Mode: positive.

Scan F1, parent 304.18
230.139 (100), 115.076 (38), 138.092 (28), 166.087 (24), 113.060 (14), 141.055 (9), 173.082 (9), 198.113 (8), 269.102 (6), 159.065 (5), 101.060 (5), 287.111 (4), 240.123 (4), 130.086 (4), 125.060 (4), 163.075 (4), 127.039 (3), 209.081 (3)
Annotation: By mass alone: 138.092 C8H12NO+, 115.076 C6H11O2+, 113.060 C6H9O2+. RT = 3.5 min

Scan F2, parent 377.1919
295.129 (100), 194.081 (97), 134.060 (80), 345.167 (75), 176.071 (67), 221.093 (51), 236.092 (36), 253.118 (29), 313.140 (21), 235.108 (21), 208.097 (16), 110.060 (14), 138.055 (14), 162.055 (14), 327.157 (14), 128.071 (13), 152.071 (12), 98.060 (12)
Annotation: By mass alone: 152.071 C8H10NO2+, 138.055 C7H8NO2+, 128.071 C6H10NO2+, 110.060 C6H8NO+, 98.060 C5H8NO+. RT = 3.4 min

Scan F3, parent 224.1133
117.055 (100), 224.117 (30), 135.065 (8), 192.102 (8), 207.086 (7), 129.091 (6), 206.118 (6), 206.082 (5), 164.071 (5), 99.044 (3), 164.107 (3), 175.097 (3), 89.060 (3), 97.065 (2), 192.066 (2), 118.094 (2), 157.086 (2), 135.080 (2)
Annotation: By mass alone: 135.065 C5H11O4+, 117.055 C5H9O3+. RT = 3.5 min

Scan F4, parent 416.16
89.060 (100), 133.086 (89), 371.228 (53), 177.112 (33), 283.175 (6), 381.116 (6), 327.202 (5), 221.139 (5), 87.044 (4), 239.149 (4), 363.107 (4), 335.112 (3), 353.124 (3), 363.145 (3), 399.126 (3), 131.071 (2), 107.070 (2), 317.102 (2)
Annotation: By mass alone: 133.086 C6H13O3+, 89.060 C4H9O2+. Possible markers: 133.086 (polyethylene glycol unit), 89.060 (polyethylene glycol unit). RT = 3.5 min

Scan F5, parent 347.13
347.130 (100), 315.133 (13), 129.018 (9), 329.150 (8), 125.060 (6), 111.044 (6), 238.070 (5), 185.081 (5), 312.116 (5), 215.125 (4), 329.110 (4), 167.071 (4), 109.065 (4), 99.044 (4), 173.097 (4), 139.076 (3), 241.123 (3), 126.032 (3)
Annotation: By mass alone: 167.071 C9H11O3+, 139.076 C8H11O2+, 129.018 C5H5O4+, 125.060 C7H9O2+, 111.044 C6H7O2+, 109.065 C7H9O+, 99.044 C5H7O2+. RT = 3.5 min

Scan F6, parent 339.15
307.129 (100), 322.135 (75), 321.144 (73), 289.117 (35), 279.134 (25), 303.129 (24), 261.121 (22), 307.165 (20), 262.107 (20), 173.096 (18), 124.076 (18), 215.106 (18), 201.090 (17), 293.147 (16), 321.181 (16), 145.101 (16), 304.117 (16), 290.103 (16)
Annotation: Likely calcium adduct ion: CaC11H29N3O4S+. RT = 3.5 min

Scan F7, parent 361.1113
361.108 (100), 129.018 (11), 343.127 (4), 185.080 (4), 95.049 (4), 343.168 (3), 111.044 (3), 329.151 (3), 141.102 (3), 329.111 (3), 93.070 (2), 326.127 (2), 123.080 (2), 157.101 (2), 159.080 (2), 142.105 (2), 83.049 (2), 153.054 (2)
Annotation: By mass alone: 153.054 C8H9O3+, 129.018 C5H5O4+, 111.044 C6H7O2+, 95.049 C6H7O+, 93.070 C7H9+, 83.049 C5H7O+. RT = 3.5 min

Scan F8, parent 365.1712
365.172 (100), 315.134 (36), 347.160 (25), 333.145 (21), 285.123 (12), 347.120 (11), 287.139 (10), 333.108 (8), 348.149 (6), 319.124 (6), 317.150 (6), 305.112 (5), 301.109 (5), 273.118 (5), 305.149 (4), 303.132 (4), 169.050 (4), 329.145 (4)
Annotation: By mass alone: 169.050 C8H9O4+. RT = 3.5 min

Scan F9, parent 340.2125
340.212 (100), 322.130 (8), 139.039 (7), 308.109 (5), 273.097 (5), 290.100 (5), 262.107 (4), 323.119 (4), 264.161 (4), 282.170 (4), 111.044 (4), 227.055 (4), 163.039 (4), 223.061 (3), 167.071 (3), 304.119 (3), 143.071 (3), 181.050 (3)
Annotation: By mass alone: 167.071 C9H11O3+, 143.071 C7H11O3+, 139.039 C7H7O3+, 111.044 C6H7O2+. RT = 3.4 min

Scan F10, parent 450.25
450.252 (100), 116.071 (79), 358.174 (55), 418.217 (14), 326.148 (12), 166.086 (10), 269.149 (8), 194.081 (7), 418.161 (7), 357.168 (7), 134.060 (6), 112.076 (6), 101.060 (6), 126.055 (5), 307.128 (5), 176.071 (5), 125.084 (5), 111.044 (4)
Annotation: By mass alone: 126.055 C6H8NO2+, 116.071 C5H10NO2+, 112.076 C6H10NO+, 111.044 C6H7O2+, 101.060 C5H9O2+. RT = 3.4 min

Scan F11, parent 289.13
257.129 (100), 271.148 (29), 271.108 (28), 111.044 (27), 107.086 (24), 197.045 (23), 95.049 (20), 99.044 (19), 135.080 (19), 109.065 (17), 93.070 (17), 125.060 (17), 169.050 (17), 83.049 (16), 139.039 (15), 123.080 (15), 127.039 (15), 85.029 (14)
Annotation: By mass alone: 169.050 C8H9O4+, 139.039 C7H7O3+, 135.080 C9H11O+, 127.039 C6H7O3+, 125.060 C7H9O2+, 123.080 C8H11O+, 111.044 C6H7O2+, 109.065 C7H9O+, 107.086 C8H11+, 99.044 C5H7O2+, 95.049 C6H7O+, 93.070 C7H9+, 85.029 C4H5O2+, 83.049 C5H7O+. RT = 3.4 min

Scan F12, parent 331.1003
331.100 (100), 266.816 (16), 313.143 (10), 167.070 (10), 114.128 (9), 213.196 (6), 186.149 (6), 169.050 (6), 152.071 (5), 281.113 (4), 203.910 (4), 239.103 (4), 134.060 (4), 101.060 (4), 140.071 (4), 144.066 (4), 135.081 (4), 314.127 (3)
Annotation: By mass alone: 169.050 C8H9O4+, 167.070 C9H11O3+, 152.071 C8H10NO2+, 144.066 C6H10NO3+, 140.071 C7H10NO2+, 135.081 C9H11O+, 114.128 C7H16N+, 101.060 C5H9O2+. RT = 3.4 min

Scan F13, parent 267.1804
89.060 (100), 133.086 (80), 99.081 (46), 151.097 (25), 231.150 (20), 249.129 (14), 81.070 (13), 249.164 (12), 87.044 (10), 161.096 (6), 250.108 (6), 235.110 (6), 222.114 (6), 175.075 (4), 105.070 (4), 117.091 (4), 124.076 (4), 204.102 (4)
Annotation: By mass alone: 151.097 C6H15O4+, 133.086 C6H13O3+, 89.060 C4H9O2+. Possible markers: 133.086 (polyethylene glycol unit), 89.060 (polyethylene glycol unit). RT = 3.5 min

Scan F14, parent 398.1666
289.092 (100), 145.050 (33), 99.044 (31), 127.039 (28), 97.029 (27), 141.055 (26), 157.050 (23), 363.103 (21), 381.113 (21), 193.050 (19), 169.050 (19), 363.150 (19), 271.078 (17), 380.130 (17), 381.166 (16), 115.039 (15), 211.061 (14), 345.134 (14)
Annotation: By mass alone: 169.050 C8H9O4+, 157.050 C7H9O4+, 145.050 C6H9O4+, 141.055 C7H9O3+, 127.039 C6H7O3+, 115.039 C5H7O3+, 99.044 C5H7O2+, 97.029 C5H5O2+. RT = 3.5 min

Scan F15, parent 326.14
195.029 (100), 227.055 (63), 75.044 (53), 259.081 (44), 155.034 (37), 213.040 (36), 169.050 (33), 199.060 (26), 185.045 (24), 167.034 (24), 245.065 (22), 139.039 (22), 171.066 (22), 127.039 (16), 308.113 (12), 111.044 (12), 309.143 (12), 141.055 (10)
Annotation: By mass alone: 169.050 C8H9O4+, 155.034 C7H7O4+, 141.055 C7H9O3+, 139.039 C7H7O3+, 127.039 C6H7O3+, 111.044 C6H7O2+, 75.044 C3H7O2+. RT = 3.4 min

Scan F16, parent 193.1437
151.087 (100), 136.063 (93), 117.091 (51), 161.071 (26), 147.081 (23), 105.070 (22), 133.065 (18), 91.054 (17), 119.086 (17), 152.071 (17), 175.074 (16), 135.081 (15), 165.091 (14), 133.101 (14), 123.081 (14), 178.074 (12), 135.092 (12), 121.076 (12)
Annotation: By mass alone: 135.092 C8H11N2+, 121.076 C7H9N2+, 117.091 C6H13O2+. RT = 3.5 min

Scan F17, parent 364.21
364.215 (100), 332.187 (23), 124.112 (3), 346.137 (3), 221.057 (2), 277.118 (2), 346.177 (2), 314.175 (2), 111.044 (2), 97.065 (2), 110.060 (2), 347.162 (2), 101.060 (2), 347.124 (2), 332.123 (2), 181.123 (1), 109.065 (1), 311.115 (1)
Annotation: By mass alone: 124.112 C8H14N+, 111.044 C6H7O2+, 110.060 C6H8NO+, 109.065 C7H9O+, 101.060 C5H9O2+, 97.065 C6H9O+. RT = 3.5 min

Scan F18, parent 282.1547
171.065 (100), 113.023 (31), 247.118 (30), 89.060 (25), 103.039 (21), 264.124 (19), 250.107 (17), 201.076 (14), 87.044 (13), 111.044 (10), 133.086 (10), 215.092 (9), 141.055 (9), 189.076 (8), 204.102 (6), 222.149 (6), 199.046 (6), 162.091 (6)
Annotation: By mass alone: 133.086 C6H13O3+, 103.039 C4H7O3+, 89.060 C4H9O2+, 87.044 C4H7O2+. Possible markers: 89.060 (polyethylene glycol unit). RT = 3.6 min

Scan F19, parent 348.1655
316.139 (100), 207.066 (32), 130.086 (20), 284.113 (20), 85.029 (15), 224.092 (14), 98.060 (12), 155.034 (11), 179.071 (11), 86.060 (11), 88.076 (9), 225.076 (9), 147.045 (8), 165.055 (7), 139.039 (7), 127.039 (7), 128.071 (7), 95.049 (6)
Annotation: By mass alone: 155.034 C7H7O4+, 139.039 C7H7O3+, 130.086 C6H12NO2+, 128.071 C6H10NO2+, 127.039 C6H7O3+, 98.060 C5H8NO+, 95.049 C6H7O+, 88.076 C4H10NO+, 86.060 C4H8NO+, 85.029 C4H5O2+. RT = 3.6 min

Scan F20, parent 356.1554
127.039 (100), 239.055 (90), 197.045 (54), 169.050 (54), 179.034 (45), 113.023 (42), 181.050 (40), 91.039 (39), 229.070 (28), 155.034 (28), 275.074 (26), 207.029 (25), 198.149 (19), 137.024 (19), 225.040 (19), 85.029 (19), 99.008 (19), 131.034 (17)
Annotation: By mass alone: 155.034 C7H7O4+, 131.034 C5H7O4+, 127.039 C6H7O3+, 113.023 C5H5O3+, 99.008 C4H3O3+, 91.039 C3H7O3+, 85.029 C4H5O2+. RT = 3.5 min

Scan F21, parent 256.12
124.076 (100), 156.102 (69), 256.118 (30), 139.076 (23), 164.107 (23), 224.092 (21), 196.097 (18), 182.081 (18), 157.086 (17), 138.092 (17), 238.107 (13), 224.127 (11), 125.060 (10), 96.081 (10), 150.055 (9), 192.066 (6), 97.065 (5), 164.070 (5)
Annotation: By mass alone: 164.107 C10H14NO+, 157.086 C8H13O3+, 156.102 C8H14NO2+, 139.076 C8H11O2+, 138.092 C8H12NO+, 125.060 C7H9O2+, 124.076 C7H10NO+, 97.065 C6H9O+, 96.081 C6H10N+. RT = 3.5 min

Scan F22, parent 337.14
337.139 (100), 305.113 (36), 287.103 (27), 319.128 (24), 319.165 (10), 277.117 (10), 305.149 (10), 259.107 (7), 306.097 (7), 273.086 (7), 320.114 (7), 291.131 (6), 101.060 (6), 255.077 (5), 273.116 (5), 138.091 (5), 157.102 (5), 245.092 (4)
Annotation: By mass alone: 157.102 C12H13+, 138.091 C8H12NO+, 101.060 C5H9O2+. RT = 3.6 min

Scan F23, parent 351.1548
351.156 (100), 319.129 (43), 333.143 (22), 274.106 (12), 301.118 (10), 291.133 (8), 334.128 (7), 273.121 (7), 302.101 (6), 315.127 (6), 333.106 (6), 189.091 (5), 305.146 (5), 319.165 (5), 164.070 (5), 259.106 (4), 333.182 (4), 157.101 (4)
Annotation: No annotation. RT = 3.5 min

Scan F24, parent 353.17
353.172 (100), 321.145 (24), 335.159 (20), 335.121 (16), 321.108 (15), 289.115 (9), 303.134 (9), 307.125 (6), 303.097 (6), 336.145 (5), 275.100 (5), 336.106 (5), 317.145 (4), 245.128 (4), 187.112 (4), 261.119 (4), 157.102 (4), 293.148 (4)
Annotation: By mass alone: 157.102 C12H13+. RT = 3.4 min

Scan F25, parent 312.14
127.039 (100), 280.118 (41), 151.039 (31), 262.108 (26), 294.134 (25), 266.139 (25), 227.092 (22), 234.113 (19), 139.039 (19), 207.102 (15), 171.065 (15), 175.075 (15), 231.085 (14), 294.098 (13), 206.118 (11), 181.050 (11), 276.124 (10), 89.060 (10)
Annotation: By mass alone: 171.065 C8H11O4+, 127.039 C6H7O3+, 89.060 C4H9O2+. RT = 3.6 min

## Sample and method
Source given for the study: environmental samples
Acquired on: Q Exactive
This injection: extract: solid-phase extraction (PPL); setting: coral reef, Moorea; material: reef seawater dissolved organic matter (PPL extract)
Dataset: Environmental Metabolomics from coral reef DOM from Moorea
